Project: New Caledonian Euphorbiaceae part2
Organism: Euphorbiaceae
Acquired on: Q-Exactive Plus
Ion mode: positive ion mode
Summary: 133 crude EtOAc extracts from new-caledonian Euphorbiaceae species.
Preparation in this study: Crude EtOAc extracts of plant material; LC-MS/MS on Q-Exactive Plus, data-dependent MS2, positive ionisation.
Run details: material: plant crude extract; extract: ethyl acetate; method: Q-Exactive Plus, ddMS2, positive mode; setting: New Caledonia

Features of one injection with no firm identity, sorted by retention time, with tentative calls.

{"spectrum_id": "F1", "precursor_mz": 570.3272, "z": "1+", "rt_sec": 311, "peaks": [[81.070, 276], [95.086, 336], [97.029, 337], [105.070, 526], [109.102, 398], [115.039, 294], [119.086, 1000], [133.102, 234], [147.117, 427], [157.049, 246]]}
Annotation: Low-mass fragments fit 157.049 C7H9O4+, 119.086 C9H11+, 115.039 C5H7O3+, 109.102 C8H13+, 105.070 C8H9+, 97.029 C5H5O2+, 95.086 C7H11+, 81.070 C6H9+. No confident formula. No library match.

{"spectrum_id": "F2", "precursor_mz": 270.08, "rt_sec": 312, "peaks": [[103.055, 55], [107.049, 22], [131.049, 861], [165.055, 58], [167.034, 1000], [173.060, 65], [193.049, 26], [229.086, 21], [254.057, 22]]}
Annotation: Low-mass fragments fit 103.055 C8H7+. No confident formula. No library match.

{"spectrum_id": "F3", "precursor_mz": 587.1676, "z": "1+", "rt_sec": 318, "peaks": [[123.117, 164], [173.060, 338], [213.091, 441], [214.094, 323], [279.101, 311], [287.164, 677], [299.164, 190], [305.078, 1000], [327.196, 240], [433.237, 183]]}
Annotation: No confident formula. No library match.
